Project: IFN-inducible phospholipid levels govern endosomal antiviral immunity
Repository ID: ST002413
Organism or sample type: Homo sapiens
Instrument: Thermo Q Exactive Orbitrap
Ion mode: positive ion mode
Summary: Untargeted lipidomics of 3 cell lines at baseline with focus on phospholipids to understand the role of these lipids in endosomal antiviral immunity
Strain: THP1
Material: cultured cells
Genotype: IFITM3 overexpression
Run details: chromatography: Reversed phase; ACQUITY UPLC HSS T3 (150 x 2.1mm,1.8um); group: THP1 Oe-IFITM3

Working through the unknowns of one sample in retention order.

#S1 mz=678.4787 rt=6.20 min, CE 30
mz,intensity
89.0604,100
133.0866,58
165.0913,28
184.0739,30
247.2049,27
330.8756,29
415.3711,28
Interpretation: Tentatively CCCCCCCCCc1ccc(OCCOCCOCCOCCOCCOCCOCCOCCOCCOCCO)cc1 (C35H64O11, [M+NH4]+). Class: Phenol ethers. Estimated probability 0.65.
Peak assignments: 184.0739: C9H12O4+• | 165.0913: C10H13O2+ | 133.0866: C6H13O3+ | 89.0604: C4H9O2+
Candidates for C35H64O11 [M+NH4]+, with the chance of each: CCCCCCCCCc1ccc(OCCOCCOCCOCCOCCOCCOCCOCCOCCOCCO)cc1: 65% | other: 35%

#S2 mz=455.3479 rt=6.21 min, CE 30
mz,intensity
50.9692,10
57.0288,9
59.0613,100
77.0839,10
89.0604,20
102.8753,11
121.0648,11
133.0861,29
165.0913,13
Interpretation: Best ion formula, uncertain: C25H47N2O5+. Another ion of the same compound would help confirm this. Estimated probability 0.81.
Peak assignments: 165.0913: C10H13O2+ | 121.0648: C8H9O+ | 59.0613: C2H7N2+

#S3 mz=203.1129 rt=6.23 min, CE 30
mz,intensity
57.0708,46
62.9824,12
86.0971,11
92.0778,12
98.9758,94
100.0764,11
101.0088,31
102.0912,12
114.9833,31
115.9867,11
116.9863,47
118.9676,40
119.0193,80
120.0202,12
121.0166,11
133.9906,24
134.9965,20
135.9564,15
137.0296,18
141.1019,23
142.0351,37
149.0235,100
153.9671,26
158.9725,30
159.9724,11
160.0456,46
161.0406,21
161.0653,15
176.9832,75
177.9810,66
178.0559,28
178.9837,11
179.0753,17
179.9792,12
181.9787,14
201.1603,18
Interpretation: Small ions: 100.0764 C5H10NO+, 57.0708 C4H9+. No formula scored well. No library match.

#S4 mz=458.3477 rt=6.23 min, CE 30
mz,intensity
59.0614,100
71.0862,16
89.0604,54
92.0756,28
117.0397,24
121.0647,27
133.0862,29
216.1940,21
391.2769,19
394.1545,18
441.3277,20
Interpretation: Best ion formula, uncertain: C25H48NO6+.

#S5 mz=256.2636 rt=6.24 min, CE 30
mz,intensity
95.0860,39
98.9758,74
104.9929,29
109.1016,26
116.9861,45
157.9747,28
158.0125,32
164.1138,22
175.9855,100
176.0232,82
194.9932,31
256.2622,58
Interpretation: No formula scored well. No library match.

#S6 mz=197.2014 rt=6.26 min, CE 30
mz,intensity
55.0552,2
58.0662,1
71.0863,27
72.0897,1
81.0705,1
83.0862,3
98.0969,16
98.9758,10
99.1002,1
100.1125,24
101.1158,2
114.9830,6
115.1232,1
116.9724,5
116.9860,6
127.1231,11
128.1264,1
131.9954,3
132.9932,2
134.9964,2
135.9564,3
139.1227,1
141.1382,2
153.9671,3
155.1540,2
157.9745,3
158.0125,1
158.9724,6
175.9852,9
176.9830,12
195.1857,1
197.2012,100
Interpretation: Best ion formula, uncertain: C12H25N2+. This spectrum alone may not be enough to confirm it. Estimated probability 0.69.
Peak assignments: 197.2012: C12H25N2+ precursor | 155.1540: C9H19N2+ loss of C3H6 | 141.1382: C8H17N2+ loss of C4H8 | 127.1231: C7H15N2+ loss of C5H10 | 100.1125: C6H14N+ loss of C6H11N | 98.0969: C6H12N+ loss of C6H13N | 83.0862: C6H11+ loss of C6H14N2 | 81.0705: C6H9+ loss of C6H16N2 | 71.0863: C5H11+ loss of C7H14N2 | 58.0662: C3H8N+ loss of C9H17N | 55.0552: C4H7+ loss of C8H18N2

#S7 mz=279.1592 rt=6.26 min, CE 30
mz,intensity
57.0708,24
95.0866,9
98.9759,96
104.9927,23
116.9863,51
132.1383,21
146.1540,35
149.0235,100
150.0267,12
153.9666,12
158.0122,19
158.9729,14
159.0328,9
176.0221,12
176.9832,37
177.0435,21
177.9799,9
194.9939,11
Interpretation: Tentatively Dibutyl phthalate, CCCCOC(=O)c1ccccc1C(=O)OCCCC or a related isomer (C16H22O4, [M+H]+). Much of the strong signal is not assigned to this ion.

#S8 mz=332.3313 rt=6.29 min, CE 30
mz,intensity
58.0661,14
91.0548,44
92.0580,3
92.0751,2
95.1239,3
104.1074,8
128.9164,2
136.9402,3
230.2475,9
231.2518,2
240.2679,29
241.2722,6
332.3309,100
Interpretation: [M]+ of C23H42N; probably Benzyl-dimethyl-tetradecylammonium, CCCCCCCCCCCCCC[N+](C)(C)Cc1ccccc1 or a near isomer. Class: Benzene and substituted derivatives. This scan alone may not settle the call. Estimated probability 0.88.
Peak assignments: 332.3309: C23H42N+ precursor | 91.0548: C7H7+ | 58.0661: C3H8N+
Candidates for C23H42N [M]+, with the chance of each: Benzyl-dimethyl-tetradecylammonium, CCCCCCCCCCCCCC[N+](C)(C)Cc1ccccc1: 88% | other: 12%

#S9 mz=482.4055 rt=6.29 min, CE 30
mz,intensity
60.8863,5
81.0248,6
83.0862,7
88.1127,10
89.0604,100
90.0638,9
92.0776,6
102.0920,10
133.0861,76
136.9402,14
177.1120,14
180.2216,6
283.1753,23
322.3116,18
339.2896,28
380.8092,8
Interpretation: Ion C25H56NO7+, likely [M+NH4]+ of C25H52O7; structure open. Class: Organooxygen compounds. Estimated probability 0.89.
Peak assignments: 283.1753: C12H27O7+ loss of C13H29N | 83.0862: C6H11+
Candidates for C25H52O7 [M+NH4]+, with the chance of each: CCCCCCCCCCCCCOCCOCCOCCOCCOCCOCCO: 28% | CCCCCCCCCCCC(C)OCCOCCOCCOCCOCCOCCO (in silico): 6% | other: 66%

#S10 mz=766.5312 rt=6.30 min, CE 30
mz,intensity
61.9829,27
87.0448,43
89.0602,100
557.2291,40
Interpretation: Best ion formula, uncertain: C39H76NO13+. This scan alone may not settle the call. Estimated probability 0.72.
Peak assignments: 89.0602: C4H9O2+ | 87.0448: C4H7O2+
Candidates for C39H72O13 [M+NH4]+, with the chance of each: CCCCCCCCCc1ccc(OCCOCCOCCOCCOCCOCCOCCOCCOCCOCCOCCOCCO)cc1: 29% | other: 71%

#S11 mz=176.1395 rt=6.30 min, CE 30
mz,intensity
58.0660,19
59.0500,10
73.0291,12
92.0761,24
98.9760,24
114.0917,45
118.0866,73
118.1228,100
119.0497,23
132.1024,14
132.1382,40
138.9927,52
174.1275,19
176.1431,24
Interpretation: Small ions: 132.1382 C7H18NO+, 132.1024 C6H14NO2+, 118.1228 C6H16NO+, 118.0866 C5H12NO2+, 114.0917 C6H12NO+, 73.0291 C3H5O2+, 59.0500 C3H7O+, 58.0660 C3H8N+. No formula scored well. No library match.

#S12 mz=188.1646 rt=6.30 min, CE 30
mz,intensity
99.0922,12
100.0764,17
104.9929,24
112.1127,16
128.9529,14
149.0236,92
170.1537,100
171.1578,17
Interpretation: Composition C10H22NO2+; not identified further. This scan alone may not settle the call.

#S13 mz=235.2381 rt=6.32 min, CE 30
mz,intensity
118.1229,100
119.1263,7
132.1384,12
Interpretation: Best ion formula, uncertain: C12H31N2O2+. This spectrum alone may not be enough to confirm it. Estimated probability 0.67.
Peak assignments: 132.1384: C7H18NO+ loss of C5H13NO | 118.1229: C6H16NO+ loss of C6H15NO

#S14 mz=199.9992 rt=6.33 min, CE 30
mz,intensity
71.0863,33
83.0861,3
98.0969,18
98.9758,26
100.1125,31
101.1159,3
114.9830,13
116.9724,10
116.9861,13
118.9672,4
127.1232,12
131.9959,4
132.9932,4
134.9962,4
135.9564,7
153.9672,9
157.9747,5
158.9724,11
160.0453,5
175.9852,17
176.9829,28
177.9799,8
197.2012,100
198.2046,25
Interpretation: No formula scored well. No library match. The spectrum may be mixed.

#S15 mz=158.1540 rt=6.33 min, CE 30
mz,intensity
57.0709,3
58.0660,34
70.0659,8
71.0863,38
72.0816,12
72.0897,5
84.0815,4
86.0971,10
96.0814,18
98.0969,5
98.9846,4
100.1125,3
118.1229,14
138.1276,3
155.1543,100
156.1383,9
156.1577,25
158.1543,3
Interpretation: Ion C9H20NO+, likely [M+H]+ of C9H19NO; structure open. Much of the strong signal is not assigned to this ion. The spectrum may be mixed.
